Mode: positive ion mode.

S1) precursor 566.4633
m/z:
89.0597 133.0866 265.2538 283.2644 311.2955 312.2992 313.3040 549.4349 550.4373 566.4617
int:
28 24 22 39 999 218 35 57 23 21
[M+NH4]+ of C30H60O8; probably CCCCCCCCCCCCCCCCCC(=O)OCCOCCOCCOCCOCCOCCO or a near isomer. Class: Fatty Acyls. RT = 406 s.
Structure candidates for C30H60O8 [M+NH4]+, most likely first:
  CCCCCCCCCCCCCCCCCC(=O)OCCOCCOCCOCCOCCOCCO (0.72)
  something else (0.28)
Fragment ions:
  311.2955 C20H39O2+
  549.4349 C30H61O8+ loss of NH3
  566.4617 C30H64NO8+ (precursor)

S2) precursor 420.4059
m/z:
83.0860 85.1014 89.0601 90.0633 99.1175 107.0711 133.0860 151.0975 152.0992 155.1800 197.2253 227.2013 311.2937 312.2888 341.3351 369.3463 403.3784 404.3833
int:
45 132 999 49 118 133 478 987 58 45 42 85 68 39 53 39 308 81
[M+NH4]+ of C24H50O4; a weak lead is 2-[2-(2-octadecoxyethoxy)ethoxy]ethanol, CCCCCCCCCCCCCCCCCCOCCOCCOCCO or something close to it. Class: Organooxygen compounds. RT = 448 s.
Structure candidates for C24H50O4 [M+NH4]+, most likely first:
  2-[2-(2-octadecoxyethoxy)ethoxy]ethanol, CCCCCCCCCCCCCCCCCCOCCOCCOCCO (0.63)
  CC(C)CCCCCCCCCCCCCCCOCCOCCOCCO (in silico) (0.03)
  something else (0.34)
Fragment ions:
  83.0860 C6H11+
  85.1014 C6H13+
  99.1175 C7H15+
  107.0711 C4H11O3+
  151.0975 C6H15O4+
  155.1800 C11H23+
  227.2013 C14H27O2+ loss of C10H27NO2
  403.3784 C24H51O4+ loss of NH3

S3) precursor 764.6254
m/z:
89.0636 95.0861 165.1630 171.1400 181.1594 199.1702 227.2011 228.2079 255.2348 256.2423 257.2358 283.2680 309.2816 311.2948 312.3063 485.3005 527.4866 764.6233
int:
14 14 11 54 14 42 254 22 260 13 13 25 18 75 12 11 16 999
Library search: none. Formula: undetermined. Fragments with one fitting formula: 171.1400 C10H19O2+, 95.0861 C7H11+. RT = 496 s

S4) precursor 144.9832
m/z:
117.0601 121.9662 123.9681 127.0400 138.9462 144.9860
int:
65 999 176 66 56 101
Ion formula probably C5H2N2NaS+. Some main peaks are unassigned, so the spectrum may be mixed. RT = 675 s

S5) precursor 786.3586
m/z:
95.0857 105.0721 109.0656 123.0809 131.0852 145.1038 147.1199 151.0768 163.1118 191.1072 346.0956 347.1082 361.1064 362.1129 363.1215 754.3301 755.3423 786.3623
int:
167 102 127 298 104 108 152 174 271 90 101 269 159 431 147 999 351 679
Ion formula C43H52N3O11+; adduct and structure open. RT = 685 s.
Fragment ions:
  95.0857 C7H11+
  109.0656 C7H9O+
  123.0809 C8H11O+
  131.0852 C10H11+
  151.0768 C9H11O2+
  163.1118 C11H15O+
  191.1072 C12H15O2+
  346.0956 C17H16NO7+
  755.3423 C42H49N3O10+•
  786.3623 C43H52N3O11+ (precursor)

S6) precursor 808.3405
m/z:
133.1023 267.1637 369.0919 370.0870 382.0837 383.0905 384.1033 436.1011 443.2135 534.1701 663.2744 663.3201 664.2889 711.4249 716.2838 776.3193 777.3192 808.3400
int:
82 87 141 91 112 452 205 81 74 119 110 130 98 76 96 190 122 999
[M+Na]+ of C43H51N3O11; best candidate, uncertain: Rifaximin, COC1C=COC2(C)Oc3c(C)c(O)c4c(O)c(c5c(nc6cc(C)ccn65)c4c3C2=O)NC(=O)C(C)=CC=CC(C)C(O)C(C)C(O)C(C)C(OC(C)=O)C1C. Class: Macrolactams. RT = 692 s.
Structure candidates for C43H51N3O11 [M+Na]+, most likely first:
  Rifaximin, COC1C=COC2(C)Oc3c(C)c(O)c4c(O)c(c5c(nc6cc(C)ccn65)c4c3C2=O)NC(=O)C(C)=CC=CC(C)C(O)C(C)C(O)C(C)C(OC(C)=O)C1C (0.56)
  COC(=O)C1C(C)C(OC)C=COC2(C)Oc3c(C)c(O)c4c(O)c(c5c(nc6cc(C)ccn65)c4c3C2=O)NC(=O)C(C)=CC=CC(C)C(O)C(C)C(O)C1C (0.04)
  COC1C=COC2(C)Oc3c(C)c(O)c4c(O)c(c5c(nc6cc(C)ccn65)c4c3C2=O)NC(=O)C(C)=CC=CC(C)C(O)C(C)C(O)C2CC2(OC(C)O)C1C (0.03)
  COC1C=COC2(C)Oc3c(C)c(O)c4c(O)c(c5c(nc6ccc(C)cn65)c4c3C2=O)NC(=O)C(C)=CC=CC(C)C(O)C(C)C(O)C(C)C(OC(C)=O)C1C (0.03)
  CC(=O)OC1C(C)C(CO)C=COC2(C)Oc3c(C)c(O)c4c(O)c(c5c(nc6cc(C)ccn65)c4c3C2=O)NC(=O)C(C)=CC=CC(C)C(O)C(C)C(O)C1C (0.03)
  something else (0.31)
Fragment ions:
  133.1023 C10H13+
  267.1637 C18H21NO+•
  776.3193 C42H47N3NaO10+ loss of CH4O
  808.3400 C43H51N3NaO11+ (precursor)

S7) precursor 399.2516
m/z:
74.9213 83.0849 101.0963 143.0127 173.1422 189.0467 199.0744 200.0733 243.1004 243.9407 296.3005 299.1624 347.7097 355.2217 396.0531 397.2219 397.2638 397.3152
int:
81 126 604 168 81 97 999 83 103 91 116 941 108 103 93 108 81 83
[M+H]+ of C18H39O7P; probably Tri(butoxyethyl)phosphate, CCCCOCCOP(=O)(OCCOCCCC)OCCOCCCC or a near isomer. Class: Organic phosphoric acids and derivatives. RT = 700 s.
Structure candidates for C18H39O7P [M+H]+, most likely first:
  Tri(butoxyethyl)phosphate, CCCCOCCOP(=O)(OCCOCCCC)OCCOCCCC (0.44)
  something else (0.56)
Fragment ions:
  83.0849 C6H11+
  101.0963 C6H13O+
  199.0744 C6H16O5P+
  243.1004 C8H20O6P+ loss of C10H20O
  299.1624 C12H28O6P+ loss of C6H12O

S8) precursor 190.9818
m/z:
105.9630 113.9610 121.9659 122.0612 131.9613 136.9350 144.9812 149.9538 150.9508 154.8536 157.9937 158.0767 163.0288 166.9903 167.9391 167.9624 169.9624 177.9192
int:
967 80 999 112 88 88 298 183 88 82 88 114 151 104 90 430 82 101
Likely inorganic or metal-containing ion. RT = 766 s

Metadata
Sample origin: Homo sapiens
Instrument: maXis
Sample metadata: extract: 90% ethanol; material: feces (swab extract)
Project: AMG 500 09202016
MassIVE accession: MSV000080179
